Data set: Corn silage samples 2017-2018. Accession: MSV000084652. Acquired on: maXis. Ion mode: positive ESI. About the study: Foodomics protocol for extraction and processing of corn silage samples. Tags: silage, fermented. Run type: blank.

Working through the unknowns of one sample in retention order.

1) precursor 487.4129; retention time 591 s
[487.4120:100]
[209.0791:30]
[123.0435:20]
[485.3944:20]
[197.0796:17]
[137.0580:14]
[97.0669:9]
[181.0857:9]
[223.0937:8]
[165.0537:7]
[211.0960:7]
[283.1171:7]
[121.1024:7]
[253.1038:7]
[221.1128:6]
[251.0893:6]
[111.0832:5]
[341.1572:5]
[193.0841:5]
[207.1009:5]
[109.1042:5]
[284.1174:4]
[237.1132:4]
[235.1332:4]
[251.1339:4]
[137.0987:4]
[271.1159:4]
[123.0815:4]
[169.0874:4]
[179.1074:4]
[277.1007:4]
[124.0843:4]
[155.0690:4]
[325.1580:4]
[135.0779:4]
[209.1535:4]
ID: Low-mass fragments fit 137.0987 C9H13O+, 121.1024 C9H13+, 97.0669 C6H9O+. No confident formula. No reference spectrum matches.

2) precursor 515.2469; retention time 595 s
[123.0430:100]
[197.0829:53]
[237.1110:47]
[209.0812:45]
[137.0589:38]
[193.0843:38]
[179.0700:35]
[181.0844:35]
[271.1158:31]
[223.0950:30]
[253.1050:29]
[251.1256:27]
[267.1221:25]
[123.0827:23]
[121.0654:20]
[97.0663:20] <C6H9O+>
[163.0748:20] <C6H7N6+>
[211.0969:19]
[255.1206:19]
[251.0930:18]
[325.1667:17]
[195.1001:17]
[253.1451:15]
[265.1064:15]
[99.0461:14] <C5H7O2+>
[385.1860:14]
[179.1086:13]
[165.0511:13]
[309.1689:13]
[207.0999:13]
[283.2643:12]
[311.1527:12] <C16H23O6+>
[111.0831:12]
[312.1470:12] <C15H22NO6+>
[295.1528:12]
[183.0641:11]
ID: Ion formula probably C21H35N6O9+. This spectrum alone may not be enough to confirm it.

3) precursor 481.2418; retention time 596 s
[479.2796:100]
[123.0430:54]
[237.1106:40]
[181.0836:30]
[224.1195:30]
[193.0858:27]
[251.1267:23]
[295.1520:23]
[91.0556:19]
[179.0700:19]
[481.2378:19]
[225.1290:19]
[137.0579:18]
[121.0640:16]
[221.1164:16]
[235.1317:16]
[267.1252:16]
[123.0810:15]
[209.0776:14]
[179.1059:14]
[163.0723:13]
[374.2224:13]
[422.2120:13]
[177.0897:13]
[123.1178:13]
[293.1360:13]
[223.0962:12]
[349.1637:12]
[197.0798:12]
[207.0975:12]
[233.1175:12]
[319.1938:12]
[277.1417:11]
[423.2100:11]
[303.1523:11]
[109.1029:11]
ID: Low-mass fragments fit 123.1178 C9H15+, 109.1029 C8H13+, 91.0556 C7H7+. No confident formula. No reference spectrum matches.

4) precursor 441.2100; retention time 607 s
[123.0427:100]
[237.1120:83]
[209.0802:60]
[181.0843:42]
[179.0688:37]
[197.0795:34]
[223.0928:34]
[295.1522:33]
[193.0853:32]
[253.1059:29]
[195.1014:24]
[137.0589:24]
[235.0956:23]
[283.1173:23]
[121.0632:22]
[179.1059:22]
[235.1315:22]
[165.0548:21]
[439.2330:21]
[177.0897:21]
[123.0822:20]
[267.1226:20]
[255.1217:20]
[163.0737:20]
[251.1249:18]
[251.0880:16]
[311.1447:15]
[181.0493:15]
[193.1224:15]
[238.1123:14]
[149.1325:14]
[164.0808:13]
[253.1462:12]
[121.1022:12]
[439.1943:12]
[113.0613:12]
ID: Low-mass fragments fit 121.1022 C9H13+. No confident formula. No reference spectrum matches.

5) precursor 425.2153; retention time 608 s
[237.1132:100]
[123.0425:83]
[179.0687:52]
[235.1301:45]
[223.0949:38]
[209.0798:38]
[181.0829:33]
[425.2176:32] <precursor>
[295.1531:31]
[195.0998:28]
[251.1264:28]
[177.0893:26]
[123.0823:24]
[123.1193:23] <C9H15+>
[197.0801:23]
[163.0734:23] <C8H12NaO2+>
[137.0577:22]
[193.0823:22]
[293.1357:22]
[179.1047:20]
[423.2000:20]
[267.1191:20]
[221.1151:19]
[121.1015:18] <C9H13+>
[97.0678:18]
[151.0757:17]
[219.1024:17]
[423.2344:17]
[277.1441:16] <C14H22NaO4+>
[121.0619:15]
[251.0925:13] <C11H16NaO5+>
[309.1366:13] <C14H22NaO6+>
[235.0949:13] <C11H16NaO4+>
[351.1772:12]
[238.1116:12]
[205.0812:11]
ID: Ion C20H34NaO8+, likely [M+Na]+ of C20H34O8; structure open.

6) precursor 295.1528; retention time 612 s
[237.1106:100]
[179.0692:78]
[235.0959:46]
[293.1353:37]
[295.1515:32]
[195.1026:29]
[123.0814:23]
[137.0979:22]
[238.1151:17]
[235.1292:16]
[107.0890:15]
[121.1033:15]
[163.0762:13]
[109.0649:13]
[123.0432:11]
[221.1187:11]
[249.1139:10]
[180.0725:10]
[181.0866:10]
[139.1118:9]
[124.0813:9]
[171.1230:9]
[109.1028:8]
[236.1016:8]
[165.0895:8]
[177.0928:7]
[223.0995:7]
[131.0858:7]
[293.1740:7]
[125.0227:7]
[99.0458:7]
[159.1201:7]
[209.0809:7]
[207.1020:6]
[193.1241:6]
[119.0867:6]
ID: Ion formula probably C16H23O5+. This spectrum alone may not be enough to confirm it.

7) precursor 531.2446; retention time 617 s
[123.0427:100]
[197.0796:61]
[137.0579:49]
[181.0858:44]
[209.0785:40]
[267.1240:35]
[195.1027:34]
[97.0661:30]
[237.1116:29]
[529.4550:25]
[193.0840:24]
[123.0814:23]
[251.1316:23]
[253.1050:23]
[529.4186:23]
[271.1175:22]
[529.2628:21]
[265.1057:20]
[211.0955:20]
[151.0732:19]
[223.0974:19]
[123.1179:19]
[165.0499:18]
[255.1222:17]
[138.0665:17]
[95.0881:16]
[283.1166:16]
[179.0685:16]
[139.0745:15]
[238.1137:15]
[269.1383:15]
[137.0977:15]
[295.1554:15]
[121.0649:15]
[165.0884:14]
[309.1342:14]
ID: Low-mass fragments fit 123.1179 C9H15+. No confident formula. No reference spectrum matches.

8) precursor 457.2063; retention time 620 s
[123.0423:100]
[237.1132:47]
[209.0798:38]
[137.0583:36]
[179.0697:28]
[123.0814:24]
[197.0800:23]
[181.0856:23]
[137.0982:23] <C9H13O+>
[255.1210:21]
[195.0994:19]
[165.0528:18]
[253.1075:17]
[177.0894:17]
[121.0634:17]
[193.0847:16] <C9H14NaO3+>
[295.1552:16]
[221.1175:15]
[179.1067:15]
[267.1187:15]
[323.1463:15]
[109.1017:15] <C8H13+>
[153.0512:14]
[307.1545:14]
[251.1254:14]
[183.0656:13]
[125.0231:13]
[211.0964:12] <C9H16NaO4+>
[455.2220:12]
[207.1024:11]
[239.0913:10] <C10H16NaO5+>
[249.1081:10]
[457.2105:10] <precursor>
[169.0866:10]
[253.1420:9] <C12H22NaO4+>
[329.1604:9]
ID: Ion C20H34NaO10+, likely [M+Na]+ of C20H34O10; structure open. This scan alone may not settle the call.

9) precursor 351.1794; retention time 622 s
[293.1358:100]
[235.0948:53] <C11H16NaO4+>
[351.1755:44]
[179.0685:31]
[193.0847:25] <C9H14NaO3+>
[349.1644:23]
[349.2006:23]
[291.1628:22] <C17H23O4+ (loss of H5NaO2)>
[209.0782:22]
[237.1132:20]
[223.0958:18]
[291.1212:14] <C14H20NaO5+ (loss of C3H8O)>
[163.0733:14] <C8H12NaO2+>
[219.0982:13]
[109.1012:12]
[236.0992:12]
[123.0427:12]
[221.1157:11]
[277.1415:11] <C14H22NaO4+ (loss of C3H6O2)>
[191.0717:10] <C11H11O3+>
[181.0848:10]
[123.0823:10]
[137.0965:10]
[295.1554:10]
[107.0875:10] <C8H11+>
[179.1050:9]
[279.1583:9] <C14H24NaO4+ (loss of C3H4O2)>
[263.1258:9] <C13H20NaO4+ (loss of C4H8O2)>
[95.0868:9] <C7H11+>
[235.1296:9]
[233.1132:8]
[99.0460:8] <C5H7O2+>
[265.1381:8]
[161.1310:8]
[135.0815:8] <C9H11O+>
[293.1768:7]
ID: Ion C17H28NaO6+, likely [M+Na]+ of C17H28O6; structure open.

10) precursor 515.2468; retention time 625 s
[123.0425:100]
[137.0576:47]
[181.0840:35]
[237.1108:33]
[209.0820:33]
[197.0805:31]
[179.0703:28]
[195.0994:24]
[223.0960:24]
[251.1279:24]
[267.1221:22]
[221.1152:19]
[193.0853:18]
[281.1404:16]
[295.1536:16]
[183.0658:15]
[151.0773:15] <C9H11O2+>
[123.0808:15]
[191.1054:15]
[265.1086:15]
[255.1194:15]
[165.0529:14]
[253.1398:14]
[311.1488:14]
[211.0946:13]
[269.0987:13]
[357.1530:13] <C13H21N6O6+>
[165.0916:12] <C10H13O2+>
[283.1176:12]
[99.0453:12] <C5H7O2+>
[121.1058:12]
[235.1305:12]
[210.0858:12]
[139.0769:12] <C8H11O2+>
[251.0890:11]
[295.1201:11]
ID: Ion formula probably C21H35N6O9+. This spectrum alone may not be enough to confirm it.

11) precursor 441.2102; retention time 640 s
[237.1120:100]
[123.0423:83]
[209.0810:61]
[193.0838:43] <C9H14NaO3+>
[295.1537:41]
[197.0793:37]
[439.2290:36]
[179.0701:36]
[123.0821:34]
[267.1209:33]
[181.0838:31]
[223.0950:31]
[137.0578:30]
[195.1005:28]
[121.0634:24]
[137.0976:24] <C9H13O+>
[293.1355:23]
[124.0869:22]
[255.1232:20]
[251.1253:20]
[311.1487:19] <C14H24NaO6+>
[177.0892:18]
[235.1343:18]
[351.1775:18]
[309.1324:18] <C14H22NaO6+>
[283.1151:17]
[165.0532:17]
[119.0868:16] <C9H11+>
[165.0917:16] <C10H13O2+>
[124.0468:15]
[153.0545:15] <C6H10NaO3+>
[219.1001:14] <C11H16NaO3+>
[441.2122:14] <precursor>
[139.0754:14]
[121.1008:14]
[97.0653:13] <C6H9O+>
ID: Ion C20H34NaO9+, likely [M+Na]+ of C20H34O9; structure open. This scan alone may not settle the call.

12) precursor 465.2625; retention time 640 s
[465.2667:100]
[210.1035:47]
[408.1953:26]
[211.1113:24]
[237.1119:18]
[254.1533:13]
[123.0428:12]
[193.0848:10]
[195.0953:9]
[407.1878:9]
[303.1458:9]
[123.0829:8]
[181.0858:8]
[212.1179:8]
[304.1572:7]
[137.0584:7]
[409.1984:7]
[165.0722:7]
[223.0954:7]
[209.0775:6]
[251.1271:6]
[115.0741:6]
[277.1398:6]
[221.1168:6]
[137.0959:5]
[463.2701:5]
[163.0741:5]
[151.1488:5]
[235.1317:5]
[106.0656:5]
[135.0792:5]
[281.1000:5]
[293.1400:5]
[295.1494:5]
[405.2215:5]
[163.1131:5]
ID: Candidate ion formulas, none certain: C24H37N2O7+ (score 0.24, explains 91%). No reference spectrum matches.

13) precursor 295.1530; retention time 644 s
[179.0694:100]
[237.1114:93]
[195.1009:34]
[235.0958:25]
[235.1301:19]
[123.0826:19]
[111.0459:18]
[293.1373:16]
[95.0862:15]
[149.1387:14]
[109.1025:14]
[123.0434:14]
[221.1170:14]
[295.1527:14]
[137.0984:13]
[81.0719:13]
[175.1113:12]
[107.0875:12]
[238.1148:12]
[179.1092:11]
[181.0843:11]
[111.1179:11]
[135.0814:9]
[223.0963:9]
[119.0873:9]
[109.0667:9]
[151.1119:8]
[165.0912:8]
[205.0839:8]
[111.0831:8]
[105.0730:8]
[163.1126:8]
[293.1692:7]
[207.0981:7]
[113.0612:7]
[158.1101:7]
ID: Ion formula probably C16H23O5+. This spectrum alone may not be enough to confirm it.

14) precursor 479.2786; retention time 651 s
[479.2806:100] <precursor>
[224.1207:36]
[225.1262:24] <C11H17N2O3+>
[237.1118:19]
[123.0435:18]
[422.2130:12]
[195.1008:12]
[303.1491:12]
[181.0897:12]
[124.0868:11]
[179.0701:11]
[254.1536:11]
[123.0813:11]
[109.1020:10] <C8H13+>
[226.1341:9]
[119.0621:9] <C7H7N2+>
[209.0799:9]
[421.2060:9]
[193.0872:8] <C11H13O3+>
[106.0663:8] <C7H8N+>
[91.0571:7]
[109.0658:7] <C7H9O+>
[121.0652:7]
[165.0912:7] <C10H13O2+>
[267.1221:7]
[295.1591:6]
[137.0606:6]
[123.1182:6] <C9H15+>
[121.1020:6] <C9H13+>
[279.1214:6] <C10H19N2O7+>
[177.0907:6]
[197.0812:6]
[139.0752:6] <C8H11O2+>
[153.0921:6] <C9H13O2+>
[477.2596:6]
[141.0922:6] <C8H13O2+>
ID: Ion formula probably C25H39N2O7+. This spectrum alone may not be enough to confirm it.

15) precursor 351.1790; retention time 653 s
[293.1369:100] <C14H22NaO5+ (loss of C3H6O)>
[235.0958:51] <C11H16NaO4+>
[351.1771:39] <precursor>
[123.0800:26]
[193.0843:24] <C9H14NaO3+>
[237.1114:20]
[349.1691:20]
[291.1584:19] <C15H24NaO4+ (loss of C2H4O2)>
[349.1957:18]
[233.1141:16]
[179.0696:15]
[209.0793:15]
[95.0875:12] <C7H11+>
[293.1740:12] <C15H26NaO4+ (loss of C2H2O2)>
[123.0436:12]
[181.0852:12]
[177.0903:11]
[123.1184:11] <C9H15+>
[295.1521:10]
[121.1025:10] <C9H13+>
[109.0685:9]
[163.0753:9] <C8H12NaO2+>
[291.1212:9] <C14H20NaO5+ (loss of C3H8O)>
[221.1140:9]
[249.1468:9] <C13H22NaO3+>
[223.0949:9]
[263.1625:9] <C14H24NaO3+ (loss of C3H4O3)>
[236.0997:9]
[235.1347:8]
[97.0642:8] <C4H10NaO+>
[238.1141:8]
[107.0912:8]
[277.1413:8] <C14H22NaO4+ (loss of C3H6O2)>
[219.1055:8]
[149.1330:7] <C11H17+>
[133.1030:7] <C10H13+>
ID: Ion C17H28NaO6+, likely [M+Na]+ of C17H28O6; structure open.

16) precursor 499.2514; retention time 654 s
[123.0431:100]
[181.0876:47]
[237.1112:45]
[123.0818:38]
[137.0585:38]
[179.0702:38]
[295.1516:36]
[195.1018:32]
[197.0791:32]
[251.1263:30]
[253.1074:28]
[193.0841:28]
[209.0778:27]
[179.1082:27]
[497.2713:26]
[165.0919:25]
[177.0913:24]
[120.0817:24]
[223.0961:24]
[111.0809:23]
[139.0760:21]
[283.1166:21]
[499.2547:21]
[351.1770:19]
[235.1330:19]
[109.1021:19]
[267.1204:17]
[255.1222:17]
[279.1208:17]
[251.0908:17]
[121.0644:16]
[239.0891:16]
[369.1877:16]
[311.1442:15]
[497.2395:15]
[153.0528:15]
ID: Low-mass fragments fit 120.0817 C8H10N+, 109.1021 C8H13+. No confident formula. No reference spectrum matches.
